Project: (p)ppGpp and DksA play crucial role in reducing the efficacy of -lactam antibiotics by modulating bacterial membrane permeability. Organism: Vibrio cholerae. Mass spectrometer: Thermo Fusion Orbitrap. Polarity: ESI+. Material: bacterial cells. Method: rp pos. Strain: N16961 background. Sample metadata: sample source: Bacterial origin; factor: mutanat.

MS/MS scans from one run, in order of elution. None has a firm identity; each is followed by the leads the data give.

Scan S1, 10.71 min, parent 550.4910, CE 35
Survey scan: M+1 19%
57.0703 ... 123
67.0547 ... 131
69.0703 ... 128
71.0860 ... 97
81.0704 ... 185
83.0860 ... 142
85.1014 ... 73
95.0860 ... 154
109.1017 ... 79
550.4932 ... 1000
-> Tentative composition C35H65O4+.

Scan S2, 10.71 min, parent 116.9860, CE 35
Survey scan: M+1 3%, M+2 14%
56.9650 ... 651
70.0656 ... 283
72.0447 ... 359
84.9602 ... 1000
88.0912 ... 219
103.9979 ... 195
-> Likely inorganic or metal-containing ion. A better scan would help confirm this. (p = 0.78)

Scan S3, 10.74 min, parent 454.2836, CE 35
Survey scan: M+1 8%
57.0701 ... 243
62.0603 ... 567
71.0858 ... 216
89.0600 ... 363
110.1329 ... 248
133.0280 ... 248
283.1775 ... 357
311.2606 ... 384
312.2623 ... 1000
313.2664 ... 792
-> Tentative composition C21H43NO7P+. The selected precursor is its M+2 isotope peak. (p = 0.79)

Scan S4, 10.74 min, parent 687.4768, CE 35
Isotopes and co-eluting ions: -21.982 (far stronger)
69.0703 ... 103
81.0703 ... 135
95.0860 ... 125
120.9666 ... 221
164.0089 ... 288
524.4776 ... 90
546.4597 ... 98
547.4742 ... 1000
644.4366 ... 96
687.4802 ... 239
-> Likely the lipid PE 30:0 (C35H70NO8P, [M+Na]+). The selected precursor is its M+1 isotope peak. (p = 0.90)

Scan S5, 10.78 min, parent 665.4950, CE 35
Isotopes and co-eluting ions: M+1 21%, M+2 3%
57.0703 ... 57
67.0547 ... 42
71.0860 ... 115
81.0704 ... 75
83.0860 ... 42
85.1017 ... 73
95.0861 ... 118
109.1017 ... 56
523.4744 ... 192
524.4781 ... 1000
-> The ion is C35H71NO8P+. The selected precursor is its M+1 isotope peak.

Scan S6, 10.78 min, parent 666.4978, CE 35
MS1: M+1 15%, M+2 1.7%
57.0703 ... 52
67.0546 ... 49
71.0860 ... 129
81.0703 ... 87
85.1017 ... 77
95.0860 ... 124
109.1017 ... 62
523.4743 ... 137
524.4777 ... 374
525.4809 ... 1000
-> Tentative composition C35H71NO8P+. Likely class: Glycerophospholipids. The selected precursor is its M+2 isotope peak. (p = 0.88)

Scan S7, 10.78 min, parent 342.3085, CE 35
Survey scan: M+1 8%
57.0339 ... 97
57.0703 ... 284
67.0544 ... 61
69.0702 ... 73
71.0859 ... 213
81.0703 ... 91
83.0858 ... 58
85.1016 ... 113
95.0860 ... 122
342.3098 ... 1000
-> The ion is C21H41O3+. The selected precursor is its M+1 isotope peak. (p = 0.91)

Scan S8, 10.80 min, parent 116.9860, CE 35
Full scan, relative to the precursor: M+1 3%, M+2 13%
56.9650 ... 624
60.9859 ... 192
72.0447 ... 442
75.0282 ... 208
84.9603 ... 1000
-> Likely inorganic or metal-containing ion. (p = 0.65)

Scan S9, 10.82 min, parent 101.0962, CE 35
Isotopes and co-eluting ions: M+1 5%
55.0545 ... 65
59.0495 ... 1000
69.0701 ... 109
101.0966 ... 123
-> [M+H]+ of C6H12O; best candidate, uncertain: Methyl isobutyl ketone, CC(=O)CC(C)C. Likely class: Organooxygen compounds. (p = 0.66).
Ranked candidates for C6H12O [M+H]+: Methyl isobutyl ketone, CC(=O)CC(C)C, p=66% | none of these, p=34%
Annotated peaks: m/z 55.0545 C4H7+ (loss of C2H6O) | m/z 59.0495 C3H7O+ (loss of C3H6) | m/z 69.0701 C5H9+ (loss of CH4O) | m/z 101.0966 C6H13O+ precursor

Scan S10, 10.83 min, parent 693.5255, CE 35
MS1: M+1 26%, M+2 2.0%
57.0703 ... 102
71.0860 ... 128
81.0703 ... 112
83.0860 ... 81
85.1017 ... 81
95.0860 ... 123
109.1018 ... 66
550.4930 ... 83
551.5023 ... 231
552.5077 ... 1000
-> The ion is C37H75NO8P+. The selected precursor is its M+1 isotope peak.

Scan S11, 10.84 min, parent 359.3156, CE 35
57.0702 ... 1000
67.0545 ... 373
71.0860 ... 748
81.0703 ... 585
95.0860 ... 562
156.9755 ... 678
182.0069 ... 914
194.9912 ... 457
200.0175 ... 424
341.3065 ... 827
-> Likely the lipid MG 18:0 (C21H42O4, [M+H]+). (p = 0.77) The spectrum may be mixed.
Annotated peaks: m/z 57.0702 C4H9+ | m/z 67.0545 C5H7+ | m/z 71.0860 C5H11+ | m/z 81.0703 C6H9+ | m/z 95.0860 C7H11+ | m/z 341.3065 C21H41O3+ (loss of H2O)

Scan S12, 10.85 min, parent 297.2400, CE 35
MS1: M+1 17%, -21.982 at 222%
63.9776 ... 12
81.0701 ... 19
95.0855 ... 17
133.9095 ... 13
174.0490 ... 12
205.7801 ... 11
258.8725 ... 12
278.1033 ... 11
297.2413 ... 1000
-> The ion is C16H34NaO3+. This ion alone may not settle the call.

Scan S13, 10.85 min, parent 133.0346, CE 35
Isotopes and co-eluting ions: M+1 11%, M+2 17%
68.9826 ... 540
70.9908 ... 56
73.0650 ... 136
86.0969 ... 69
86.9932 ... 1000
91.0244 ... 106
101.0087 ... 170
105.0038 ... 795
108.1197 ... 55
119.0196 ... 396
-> Likely magnesium adduct ion: MgC3H9O4+. (p = 0.97)

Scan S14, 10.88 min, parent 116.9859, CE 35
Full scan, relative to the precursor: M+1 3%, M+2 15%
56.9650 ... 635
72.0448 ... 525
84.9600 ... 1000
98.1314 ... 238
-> Likely inorganic or metal-containing ion. A better scan would help confirm this. (p = 0.78)

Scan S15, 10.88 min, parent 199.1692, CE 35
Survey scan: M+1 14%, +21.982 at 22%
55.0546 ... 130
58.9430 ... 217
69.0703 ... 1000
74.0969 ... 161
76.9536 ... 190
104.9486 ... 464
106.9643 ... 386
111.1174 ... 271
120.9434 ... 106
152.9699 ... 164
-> The ion is C12H23O2+. Much of the strong signal is not assigned to this ion.

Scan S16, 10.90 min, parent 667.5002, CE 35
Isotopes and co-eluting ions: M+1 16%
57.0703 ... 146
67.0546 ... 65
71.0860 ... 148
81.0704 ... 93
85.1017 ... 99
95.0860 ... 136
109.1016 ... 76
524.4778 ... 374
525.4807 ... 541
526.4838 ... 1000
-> Neutral losses: C2H8NO4P to 526.4838. Small ions: 109.1016 C8H13+, 95.0860 C7H11+, 85.1017 C6H13+, 81.0704 C6H9+, 71.0860 C5H11+, 67.0546 C5H7+, 57.0703 C4H9+. No formula scored well. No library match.

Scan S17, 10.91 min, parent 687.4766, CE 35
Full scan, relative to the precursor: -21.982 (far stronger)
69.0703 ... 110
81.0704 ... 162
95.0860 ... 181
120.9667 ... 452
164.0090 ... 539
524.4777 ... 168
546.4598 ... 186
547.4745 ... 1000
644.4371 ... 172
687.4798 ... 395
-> Likely the lipid PE 30:0 (C35H70NO8P, [M+Na]+). The selected precursor is its M+1 isotope peak. (p = 0.90)

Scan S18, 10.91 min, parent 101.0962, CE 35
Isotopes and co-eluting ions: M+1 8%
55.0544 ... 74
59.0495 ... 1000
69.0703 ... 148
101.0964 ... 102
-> C6H13O+; most likely C6H12O as [M+H]+. No structure assigned. (p = 0.86).
Ranked candidates for C6H12O [M+H]+: Methyl isobutyl ketone, CC(=O)CC(C)C, p=30% | 1-methoxypent-1-ene, CCCC=COC, p=21% | 1-methoxy-3-methylbut-1-ene, COC=CC(C)C, p=7% | none of these, p=42%
Annotated peaks: m/z 55.0544 C4H7+ (loss of C2H6O) | m/z 59.0495 C3H7O+ (loss of C3H6) | m/z 69.0703 C5H9+ (loss of CH4O) | m/z 101.0964 C6H13O+ precursor

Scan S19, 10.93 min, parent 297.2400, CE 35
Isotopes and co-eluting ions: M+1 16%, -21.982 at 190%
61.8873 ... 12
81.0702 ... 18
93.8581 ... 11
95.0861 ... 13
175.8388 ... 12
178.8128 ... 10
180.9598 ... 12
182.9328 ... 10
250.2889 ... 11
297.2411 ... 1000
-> The ion is C16H34NaO3+. This ion alone may not settle the call.

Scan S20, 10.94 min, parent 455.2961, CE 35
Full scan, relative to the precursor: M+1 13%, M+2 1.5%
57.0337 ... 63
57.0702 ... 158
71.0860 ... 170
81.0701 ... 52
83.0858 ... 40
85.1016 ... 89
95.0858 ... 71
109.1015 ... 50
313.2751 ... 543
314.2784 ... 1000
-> The ion is C21H45NO7P+. The selected precursor is its M+1 isotope peak.

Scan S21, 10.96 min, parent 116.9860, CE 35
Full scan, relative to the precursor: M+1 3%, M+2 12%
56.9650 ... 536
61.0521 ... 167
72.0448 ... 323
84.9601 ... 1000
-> Likely inorganic or metal-containing ion. A better scan would help confirm this. (p = 0.78)

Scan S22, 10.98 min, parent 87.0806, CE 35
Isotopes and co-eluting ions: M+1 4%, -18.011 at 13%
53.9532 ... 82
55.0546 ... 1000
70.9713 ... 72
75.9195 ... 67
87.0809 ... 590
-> C5H11O+; most likely C5H10O as [M+H]+. No structure assigned. (p = 0.77).
Ranked candidates for C5H10O [M+H]+: 2-methylbutanal, CCC(C)C=O, p=26% | 2-Pentanone, CCCC(C)=O, p=6% | Methyl isopropyl ketone, CC(=O)C(C)C, p=5% | none of these, p=63%
Annotated peaks: m/z 55.0546 C4H7+ (loss of CH4O) | m/z 87.0809 C5H11O+ precursor

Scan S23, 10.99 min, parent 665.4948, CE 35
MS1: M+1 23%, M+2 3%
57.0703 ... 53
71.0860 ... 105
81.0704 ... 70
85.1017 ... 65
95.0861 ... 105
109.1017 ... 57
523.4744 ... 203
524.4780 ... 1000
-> The ion is C35H71NO8P+. The selected precursor is its M+1 isotope peak.

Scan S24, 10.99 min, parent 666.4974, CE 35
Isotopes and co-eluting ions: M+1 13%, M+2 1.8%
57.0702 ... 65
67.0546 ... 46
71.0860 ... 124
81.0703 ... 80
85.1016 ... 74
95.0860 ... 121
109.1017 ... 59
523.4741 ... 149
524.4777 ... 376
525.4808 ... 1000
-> Tentative composition C35H71NO8P+. The selected precursor is its M+2 isotope peak. (p = 0.82)

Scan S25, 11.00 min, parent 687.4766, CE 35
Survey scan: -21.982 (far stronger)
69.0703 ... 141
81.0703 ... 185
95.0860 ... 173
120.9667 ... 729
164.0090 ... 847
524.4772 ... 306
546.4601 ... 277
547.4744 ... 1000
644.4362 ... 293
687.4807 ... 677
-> Likely the lipid PE 30:0 (C35H70NO8P, [M+Na]+). The selected precursor is its M+1 isotope peak. (p = 0.90)

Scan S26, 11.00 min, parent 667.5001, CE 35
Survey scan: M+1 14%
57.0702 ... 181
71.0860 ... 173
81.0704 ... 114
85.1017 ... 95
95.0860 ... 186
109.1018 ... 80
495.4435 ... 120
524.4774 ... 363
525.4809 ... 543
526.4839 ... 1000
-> Neutral losses: C2H8NO4P to 526.4839. Small ions: 109.1018 C8H13+, 95.0860 C7H11+, 85.1017 C6H13+, 81.0704 C6H9+, 71.0860 C5H11+, 57.0702 C4H9+. No formula scored well. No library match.

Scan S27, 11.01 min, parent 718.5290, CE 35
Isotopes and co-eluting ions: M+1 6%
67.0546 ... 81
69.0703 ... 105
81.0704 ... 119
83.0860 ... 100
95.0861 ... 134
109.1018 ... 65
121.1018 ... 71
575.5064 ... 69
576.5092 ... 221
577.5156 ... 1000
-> Small ions: 121.1018 C9H13+, 109.1018 C8H13+, 95.0861 C7H11+, 83.0860 C6H11+, 81.0704 C6H9+, 69.0703 C5H9+, 67.0546 C5H7+. No formula scored well. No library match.

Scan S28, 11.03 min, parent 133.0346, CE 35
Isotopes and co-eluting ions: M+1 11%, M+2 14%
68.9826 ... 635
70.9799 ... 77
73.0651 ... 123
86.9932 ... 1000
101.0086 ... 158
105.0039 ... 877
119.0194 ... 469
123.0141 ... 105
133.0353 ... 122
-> Likely magnesium adduct ion: MgC3H9O4+. (p = 0.97)

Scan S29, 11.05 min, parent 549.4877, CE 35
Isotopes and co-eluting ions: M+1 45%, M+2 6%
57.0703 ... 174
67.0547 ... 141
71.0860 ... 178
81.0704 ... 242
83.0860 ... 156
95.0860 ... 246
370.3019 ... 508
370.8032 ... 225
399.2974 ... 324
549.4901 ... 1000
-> Tentative composition C35H65O4+. (p = 0.77).
Annotated peaks: m/z 57.0703 C4H9+ | m/z 67.0547 C5H7+ | m/z 71.0860 C5H11+ | m/z 81.0704 C6H9+ | m/z 83.0860 C6H11+ | m/z 95.0860 C7H11+ | m/z 549.4901 C35H65O4+ precursor

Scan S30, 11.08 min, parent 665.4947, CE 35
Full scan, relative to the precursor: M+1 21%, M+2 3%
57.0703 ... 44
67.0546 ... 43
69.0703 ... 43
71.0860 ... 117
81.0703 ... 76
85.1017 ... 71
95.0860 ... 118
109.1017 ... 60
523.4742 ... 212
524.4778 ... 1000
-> The ion is C35H71NO8P+. The selected precursor is its M+1 isotope peak.

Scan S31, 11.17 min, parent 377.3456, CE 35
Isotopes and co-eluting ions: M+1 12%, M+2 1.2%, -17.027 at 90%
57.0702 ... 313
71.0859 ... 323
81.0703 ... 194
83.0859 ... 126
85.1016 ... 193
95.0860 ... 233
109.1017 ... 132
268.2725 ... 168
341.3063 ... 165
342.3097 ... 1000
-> The ion is C21H46NO4+. The selected precursor is its M+1 isotope peak. (p = 0.98)

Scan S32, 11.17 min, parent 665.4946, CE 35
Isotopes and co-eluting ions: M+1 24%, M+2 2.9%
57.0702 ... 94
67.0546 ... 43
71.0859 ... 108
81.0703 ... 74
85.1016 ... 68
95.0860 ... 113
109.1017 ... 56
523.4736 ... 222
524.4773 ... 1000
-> The ion is C35H71NO8P+. The selected precursor is its M+1 isotope peak.

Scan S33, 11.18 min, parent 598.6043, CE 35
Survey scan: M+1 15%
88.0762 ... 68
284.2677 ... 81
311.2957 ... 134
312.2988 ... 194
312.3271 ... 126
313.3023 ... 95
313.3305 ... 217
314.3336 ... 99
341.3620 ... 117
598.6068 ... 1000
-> Tentative composition C38H78NO3+. The selected precursor is its M+2 isotope peak.

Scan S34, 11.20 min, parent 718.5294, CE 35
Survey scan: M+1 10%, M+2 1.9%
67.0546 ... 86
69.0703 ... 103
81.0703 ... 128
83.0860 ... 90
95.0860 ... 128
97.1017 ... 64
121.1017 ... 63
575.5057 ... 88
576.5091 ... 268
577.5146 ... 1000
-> Small ions: 121.1017 C9H13+, 97.1017 C7H13+, 95.0860 C7H11+, 83.0860 C6H11+, 81.0703 C6H9+, 69.0703 C5H9+, 67.0546 C5H7+. No formula scored well. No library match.
